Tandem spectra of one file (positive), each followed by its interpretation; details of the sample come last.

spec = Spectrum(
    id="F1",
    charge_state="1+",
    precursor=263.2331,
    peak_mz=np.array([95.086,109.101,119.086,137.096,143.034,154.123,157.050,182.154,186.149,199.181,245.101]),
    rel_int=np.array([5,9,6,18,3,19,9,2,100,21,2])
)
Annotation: Formula candidates: C13H31N2O3+, score 0.44. Observed at 5.9 min.

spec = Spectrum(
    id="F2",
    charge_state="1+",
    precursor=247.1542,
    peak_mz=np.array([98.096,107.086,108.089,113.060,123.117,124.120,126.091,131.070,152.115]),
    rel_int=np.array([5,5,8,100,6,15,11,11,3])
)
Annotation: Ion C12H23O5+, likely [M+H]+ of C12H22O5; structure open. Observed at 6.1 min.
Peak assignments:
- 131.070: C6H11O3+
- 123.117: C9H15+
- 113.060: C6H9O2+
- 107.086: C8H11+

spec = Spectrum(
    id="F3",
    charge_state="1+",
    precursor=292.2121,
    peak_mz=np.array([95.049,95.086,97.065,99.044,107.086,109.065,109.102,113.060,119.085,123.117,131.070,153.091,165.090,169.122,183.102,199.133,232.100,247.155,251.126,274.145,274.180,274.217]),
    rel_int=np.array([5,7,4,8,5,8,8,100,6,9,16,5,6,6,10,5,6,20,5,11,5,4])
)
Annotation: Ion C14H30NO5+, likely [M+NH4]+ of C14H26O5; structure open. Observed at 6.0 min.
Peak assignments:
- 247.155: C12H23O5+
- 199.133: C11H19O3+
- 153.091: C9H13O2+
- 131.070: C6H11O3+
- 123.117: C9H15+
- 119.085: C9H11+
- 113.060: C6H9O2+
- 109.102: C8H13+
- 109.065: C7H9O+
- 107.086: C8H11+
- 99.044: C5H7O2+
- 97.065: C6H9O+
- 95.086: C7H11+
- 95.049: C6H7O+

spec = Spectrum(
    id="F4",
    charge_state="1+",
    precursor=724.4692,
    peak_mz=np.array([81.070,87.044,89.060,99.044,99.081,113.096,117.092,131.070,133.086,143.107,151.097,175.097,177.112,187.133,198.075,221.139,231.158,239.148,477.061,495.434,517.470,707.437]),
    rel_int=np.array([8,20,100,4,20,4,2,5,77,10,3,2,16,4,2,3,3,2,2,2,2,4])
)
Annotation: Tentative composition C32H70NO16+. Observed at 5.8 min.
Possible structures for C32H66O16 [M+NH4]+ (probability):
- OCCOCCOCCOCCOCCOCCOCCOCCCCOCCOCCOCCOCCOCCOCCOCCO (in silico) (0.11)
- CCOCCOCCOCCOCCOCCOCCOCCOCCOCCOCCOCCOCCOCCOCCOCCO (0.04)
- not listed (0.85)
Peak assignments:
- 187.133: C10H19O3+
- 177.112: C8H17O4+
- 143.107: C8H15O2+
- 133.086: C6H13O3+
- 131.070: C6H11O3+
- 113.096: C7H13O+
- 99.081: C6H11O+
- 99.044: C5H7O2+
- 89.060: C4H9O2+
- 87.044: C4H7O2+
- 81.070: C6H9+

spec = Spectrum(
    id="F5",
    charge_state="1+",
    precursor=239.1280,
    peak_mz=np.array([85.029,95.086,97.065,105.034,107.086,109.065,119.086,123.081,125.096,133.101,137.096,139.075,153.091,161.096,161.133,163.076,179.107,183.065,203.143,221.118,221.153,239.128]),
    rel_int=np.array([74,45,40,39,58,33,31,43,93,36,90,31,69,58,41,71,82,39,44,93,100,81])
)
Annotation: Ion C13H19O4+, likely [M+H]+ of C13H18O4; structure open. Observed at 6.3 min.
Peak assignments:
- 239.128: C13H19O4+ (precursor)
- 221.118: C13H17O3+
- 183.065: C9H11O4+
- 179.107: C11H15O2+
- 163.076: C10H11O2+
- 161.133: C12H17+
- 161.096: C11H13O+
- 153.091: C9H13O2+
- 139.075: C8H11O2+
- 137.096: C9H13O+
- 133.101: C10H13+
- 125.096: C8H13O+
- 123.081: C8H11O+
- 119.086: C9H11+
- 109.065: C7H9O+
- 107.086: C8H11+
- 105.034: C7H5O+
- 97.065: C6H9O+
- 95.086: C7H11+
- 85.029: C4H5O2+

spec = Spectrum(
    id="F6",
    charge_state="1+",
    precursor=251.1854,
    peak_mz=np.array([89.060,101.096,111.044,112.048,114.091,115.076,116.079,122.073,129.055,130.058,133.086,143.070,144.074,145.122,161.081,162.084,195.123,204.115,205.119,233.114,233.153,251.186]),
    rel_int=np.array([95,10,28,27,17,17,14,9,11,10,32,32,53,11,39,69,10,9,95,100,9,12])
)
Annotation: Ion formula C12H27O5+; adduct and structure open. This scan alone may not settle the call. Some main peaks are unassigned, so the spectrum may be mixed. Observed at 5.7 min.

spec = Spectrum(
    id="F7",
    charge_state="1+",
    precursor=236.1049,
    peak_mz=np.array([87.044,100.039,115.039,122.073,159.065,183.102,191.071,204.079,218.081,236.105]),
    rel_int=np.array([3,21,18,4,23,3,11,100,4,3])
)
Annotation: Ion C10H19ClNO3+, likely [M+H]+ of C10H18ClNO3; structure open. This scan alone may not settle the call. Observed at 6.2 min.
Possible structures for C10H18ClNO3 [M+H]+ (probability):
- COC(=O)CCC(=O)NCCCCCCl (in silico) (0.17)
- not listed (0.83)
Peak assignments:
- 236.105: C10H19ClNO3+ (precursor)
- 204.079: C9H15ClNO2+
- 115.039: C5H7O3+
- 100.039: C4H6NO2+

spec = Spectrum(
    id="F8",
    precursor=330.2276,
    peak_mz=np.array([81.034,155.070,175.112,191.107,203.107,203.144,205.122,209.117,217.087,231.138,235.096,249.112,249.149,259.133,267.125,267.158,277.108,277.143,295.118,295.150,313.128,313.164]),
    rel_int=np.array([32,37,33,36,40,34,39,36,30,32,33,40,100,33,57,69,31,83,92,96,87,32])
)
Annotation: Ion formula C17H32NO5+; adduct and structure open. Some main peaks are unassigned, so the spectrum may be mixed. Observed at 5.6 min.

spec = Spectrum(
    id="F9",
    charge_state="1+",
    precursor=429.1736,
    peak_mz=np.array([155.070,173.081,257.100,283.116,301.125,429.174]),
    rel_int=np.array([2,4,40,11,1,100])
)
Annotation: Tentatively O=C(O)CCCCC(=O)OCCOCCOCCOC(=O)CCCCC(=O)O or a related isomer (C18H30O10, [M+Na]+). Observed at 6.0 min.
Possible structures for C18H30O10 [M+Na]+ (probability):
- O=C(O)CCCCC(=O)OCCOCCOCCOC(=O)CCCCC(=O)O (0.38)
- not listed (0.62)
Peak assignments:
- 429.174: C18H30NaO10+ (precursor)
- 283.116: C12H20NaO6+
- 257.100: C10H18NaO6+
- 173.081: C8H13O4+
- 155.070: C8H11O3+

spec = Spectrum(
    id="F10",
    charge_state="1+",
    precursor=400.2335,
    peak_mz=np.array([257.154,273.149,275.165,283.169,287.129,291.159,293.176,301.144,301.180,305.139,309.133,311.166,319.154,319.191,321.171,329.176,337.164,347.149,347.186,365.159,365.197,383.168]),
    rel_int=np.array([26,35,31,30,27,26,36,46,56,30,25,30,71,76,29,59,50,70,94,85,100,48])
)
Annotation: Ion C20H34NO7+, likely [M+NH4]+ of C20H30O7; structure open. Observed at 6.2 min.
Peak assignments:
- 365.197: C20H29O6+
- 347.186: C20H27O5+
- 337.164: C18H25O6+
- 329.176: C20H25O4+
- 321.171: C18H25O5+
- 319.191: C19H27O4+
- 319.154: C18H23O5+
- 305.139: C17H21O5+
- 301.180: C19H25O3+
- 301.144: C18H21O4+
- 291.159: C17H23O4+
- 283.169: C19H23O2+
- 275.165: C17H23O3+
- 273.149: C17H21O3+
- 257.154: C17H21O2+

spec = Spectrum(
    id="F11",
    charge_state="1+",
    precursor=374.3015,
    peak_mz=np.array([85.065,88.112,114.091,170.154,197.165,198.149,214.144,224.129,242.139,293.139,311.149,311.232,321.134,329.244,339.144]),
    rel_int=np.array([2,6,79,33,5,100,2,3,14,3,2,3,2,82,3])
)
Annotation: Tentative composition C19H40N3O4+. Observed at 6.2 min.
Peak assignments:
- 329.244: C17H33N2O4+
- 198.149: C11H20NO2+
- 197.165: C11H21N2O+
- 170.154: C10H20NO+
- 114.091: C6H12NO+
- 88.112: C5H14N+

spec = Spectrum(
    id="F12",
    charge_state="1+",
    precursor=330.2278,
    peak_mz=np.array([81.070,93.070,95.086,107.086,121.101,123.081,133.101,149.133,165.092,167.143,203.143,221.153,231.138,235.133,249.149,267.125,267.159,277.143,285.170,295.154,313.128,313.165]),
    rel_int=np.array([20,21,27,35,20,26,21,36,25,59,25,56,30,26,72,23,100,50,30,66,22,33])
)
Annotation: Ion C17H32NO5+, likely [M+NH4]+ of C17H28O5; structure open. Observed at 5.9 min.
Peak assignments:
- 285.170: C15H25O5+
- 267.159: C15H23O4+
- 249.149: C15H21O3+
- 235.133: C14H19O3+
- 231.138: C15H19O2+
- 221.153: C14H21O2+
- 203.143: C14H19O+
- 167.143: C11H19O+
- 165.092: C10H13O2+
- 149.133: C11H17+
- 133.101: C10H13+
- 123.081: C8H11O+
- 121.101: C9H13+
- 107.086: C8H11+
- 95.086: C7H11+
- 93.070: C7H9+
- 81.070: C6H9+

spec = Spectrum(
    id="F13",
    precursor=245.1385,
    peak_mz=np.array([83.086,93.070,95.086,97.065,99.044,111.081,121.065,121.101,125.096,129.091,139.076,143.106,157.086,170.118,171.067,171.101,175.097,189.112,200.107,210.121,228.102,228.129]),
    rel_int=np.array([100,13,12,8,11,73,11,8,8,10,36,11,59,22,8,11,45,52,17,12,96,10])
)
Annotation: Neutral losses: C6H10O5 to 83.086. Small ions: 170.118 C9H16NO2+, 157.086 C8H13O3+, 143.106 C8H15O2+, 139.076 C8H11O2+, 121.101 C9H13+, 111.081 C7H11O+, 99.044 C5H7O2+, 97.065 C6H9O+, 95.086 C7H11+, 93.070 C7H9+, 83.086 C6H11+. Observed at 5.7 min.

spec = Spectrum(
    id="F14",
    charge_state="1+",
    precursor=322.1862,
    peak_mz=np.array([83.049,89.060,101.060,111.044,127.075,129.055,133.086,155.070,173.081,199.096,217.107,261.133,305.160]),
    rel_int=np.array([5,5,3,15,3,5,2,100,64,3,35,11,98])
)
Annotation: Tentatively 1,4,7,10,13-pentaoxacyclononadecane-14,19-dione, O=C1CCCCC(=O)OCCOCCOCCOCCO1 (C14H24O7, [M+NH4]+). Observed at 5.6 min.
Possible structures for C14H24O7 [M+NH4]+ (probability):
- 1,4,7,10,13-pentaoxacyclononadecane-14,19-dione, O=C1CCCCC(=O)OCCOCCOCCOCCO1 (0.53)
- not listed (0.47)
Peak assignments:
- 305.160: C14H25O7+
- 261.133: C12H21O6+
- 217.107: C10H17O5+
- 173.081: C8H13O4+
- 155.070: C8H11O3+
- 129.055: C6H9O3+
- 111.044: C6H7O2+
- 89.060: C4H9O2+
- 83.049: C5H7O+

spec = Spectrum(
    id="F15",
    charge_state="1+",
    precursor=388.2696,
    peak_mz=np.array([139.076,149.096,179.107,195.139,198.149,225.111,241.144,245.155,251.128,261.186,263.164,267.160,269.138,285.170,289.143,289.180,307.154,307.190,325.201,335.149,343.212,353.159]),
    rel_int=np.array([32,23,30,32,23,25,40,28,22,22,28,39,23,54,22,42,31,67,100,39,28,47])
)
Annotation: Tentative composition C20H38NO6+. Observed at 5.7 min.
Peak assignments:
- 343.212: C18H31O6+
- 325.201: C18H29O5+
- 307.190: C18H27O4+
- 289.180: C18H25O3+
- 285.170: C15H25O5+
- 241.144: C13H21O4+
- 198.149: C11H20NO2+
- 195.139: C12H19O2+
- 179.107: C11H15O2+
- 149.096: C10H13O+
- 139.076: C8H11O2+

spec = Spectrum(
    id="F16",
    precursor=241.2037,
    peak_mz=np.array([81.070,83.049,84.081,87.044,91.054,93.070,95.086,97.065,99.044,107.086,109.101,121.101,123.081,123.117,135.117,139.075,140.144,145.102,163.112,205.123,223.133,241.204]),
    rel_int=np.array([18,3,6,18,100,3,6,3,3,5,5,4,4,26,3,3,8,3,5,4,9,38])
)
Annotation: Small ions: 140.144 C9H18N+, 84.081 C5H10N+. Observed at 6.0 min.

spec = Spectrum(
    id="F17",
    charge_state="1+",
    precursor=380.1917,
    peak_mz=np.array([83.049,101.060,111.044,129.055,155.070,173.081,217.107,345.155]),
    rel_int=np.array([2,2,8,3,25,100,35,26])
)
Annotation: [M+NH4]+ of C16H26O9, probably O=C(O)CCCCC(=O)OCCOCCOC(=O)CCCCC(=O)O. Likely class: Carboxylic acids and derivatives. Observed at 5.8 min.
Possible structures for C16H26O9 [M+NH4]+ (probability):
- O=C(O)CCCCC(=O)OCCOCCOC(=O)CCCCC(=O)O (0.79)
- not listed (0.21)
Peak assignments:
- 345.155: C16H25O8+
- 217.107: C10H17O5+ (*CCOCCOC(=O)CCCCC(=O)O)
- 173.081: C8H13O4+ (*CCOC(=O)CCCCC(=O)O)
- 155.070: C8H11O3+
- 111.044: C6H7O2+

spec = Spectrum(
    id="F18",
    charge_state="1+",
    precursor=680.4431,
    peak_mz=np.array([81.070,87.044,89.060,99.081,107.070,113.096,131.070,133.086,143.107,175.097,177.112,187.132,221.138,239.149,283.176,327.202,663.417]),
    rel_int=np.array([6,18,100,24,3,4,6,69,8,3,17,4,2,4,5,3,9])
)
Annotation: Tentatively OCCOCCOCCOCCOCCOCCOCCCCOCCOCCOCCOCCOCCOCCOCCO or a related isomer (C30H62O15, [M+NH4]+). Observed at 5.7 min.
Possible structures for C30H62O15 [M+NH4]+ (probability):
- CCOCCOCCOCCOCCOCCOCCOCCOCCOCCOCCOCCOCCOCCOCCO (0.30)
- OCCOCCOCCOCCOCCOCCOCCCCOCCOCCOCCOCCOCCOCCOCCO (0.17)
- not listed (0.53)
Peak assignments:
- 663.417: C30H63O15+
- 283.176: C12H27O7+
- 239.149: C10H23O6+
- 177.112: C8H17O4+
- 143.107: C8H15O2+
- 133.086: C6H13O3+
- 131.070: C6H11O3+
- 113.096: C7H13O+
- 99.081: C6H11O+
- 89.060: C4H9O2+
- 87.044: C4H7O2+
- 81.070: C6H9+

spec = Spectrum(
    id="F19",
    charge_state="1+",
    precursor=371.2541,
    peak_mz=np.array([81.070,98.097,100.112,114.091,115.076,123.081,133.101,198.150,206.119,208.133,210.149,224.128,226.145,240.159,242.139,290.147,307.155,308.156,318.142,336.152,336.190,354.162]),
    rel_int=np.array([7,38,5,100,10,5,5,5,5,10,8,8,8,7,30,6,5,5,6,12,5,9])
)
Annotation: Ion C19H35N2O5+, likely [M+H]+ of C19H34N2O5; structure open. This scan alone may not settle the call. Observed at 5.7 min.
Peak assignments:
- 242.139: C12H20NO4+
- 240.159: C13H22NO3+
- 226.145: C12H20NO3+
- 224.128: C12H18NO3+
- 210.149: C12H20NO2+
- 208.133: C12H18NO2+
- 198.150: C11H20NO2+
- 133.101: C10H13+
- 123.081: C8H11O+
- 115.076: C6H11O2+
- 114.091: C6H12NO+
- 100.112: C6H14N+
- 98.097: C6H12N+
- 81.070: C6H9+

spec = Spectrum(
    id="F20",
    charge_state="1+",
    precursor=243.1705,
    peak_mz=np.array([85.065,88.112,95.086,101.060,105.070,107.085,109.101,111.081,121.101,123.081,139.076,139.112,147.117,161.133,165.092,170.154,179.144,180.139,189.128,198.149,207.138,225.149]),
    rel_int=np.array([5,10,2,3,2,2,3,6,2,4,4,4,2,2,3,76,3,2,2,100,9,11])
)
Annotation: Ion C12H23N2O3+, likely [M+H]+ of C12H22N2O3; structure open. Observed at 5.9 min.
Peak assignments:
- 198.149: C11H20NO2+
- 170.154: C10H20NO+
- 139.076: C8H11O2+
- 111.081: C7H11O+
- 88.112: C5H14N+
- 85.065: C5H9O+

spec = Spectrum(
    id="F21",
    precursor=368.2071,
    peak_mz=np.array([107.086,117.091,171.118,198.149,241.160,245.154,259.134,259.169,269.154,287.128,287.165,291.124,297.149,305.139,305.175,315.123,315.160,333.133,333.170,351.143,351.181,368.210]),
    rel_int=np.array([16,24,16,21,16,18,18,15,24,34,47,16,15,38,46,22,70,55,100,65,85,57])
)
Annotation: Neutral losses: NH3 to 351.181, H2O + NH3 to 333.170. Formula candidates: C19H30NO6+, score 0.87. Top candidate: [M+NH4]+ of C19H26O6. Assuming C19H30NO6+: main product ions: 351.181 C19H27O6+, 333.170 C19H25O5+, 315.160 C19H23O4+, 305.175 C18H25O4+, 305.139 C17H21O5+, 297.149 C19H21O3+, 291.124 C16H19O5+, 287.165 C18H23O3+, 287.128 C17H19O4+, 269.154 C18H21O2+, 259.169 C17H23O2+, 259.134 C16H19O3+, 245.154 C16H21O2+, 241.160 C17H21O+, 198.149 C11H20NO2+, 171.118 C13H15+, 117.091 C6H13O2+, 107.086 C8H11+. Observed at 6.3 min.

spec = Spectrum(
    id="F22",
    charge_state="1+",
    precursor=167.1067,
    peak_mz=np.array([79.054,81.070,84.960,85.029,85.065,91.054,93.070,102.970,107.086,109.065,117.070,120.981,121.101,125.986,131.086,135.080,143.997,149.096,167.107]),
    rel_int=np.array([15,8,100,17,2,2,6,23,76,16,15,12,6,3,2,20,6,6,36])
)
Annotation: Ion C10H15O2+, likely [M+H]+ of C10H14O2; structure open. Observed at 6.3 min.
Peak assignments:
- 167.107: C10H15O2+ (precursor)
- 149.096: C10H13O+
- 135.080: C9H11O+
- 121.101: C9H13+
- 117.070: C9H9+
- 109.065: C7H9O+
- 107.086: C8H11+
- 93.070: C7H9+
- 85.029: C4H5O2+
- 81.070: C6H9+
- 79.054: C6H7+

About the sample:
Source given for the study: environmental samples
Instrument: Q Exactive
Setting: coral reef
Material: reef water dissolved organic matter
Dataset: Moorea2021 Diel PearlJam Recharge
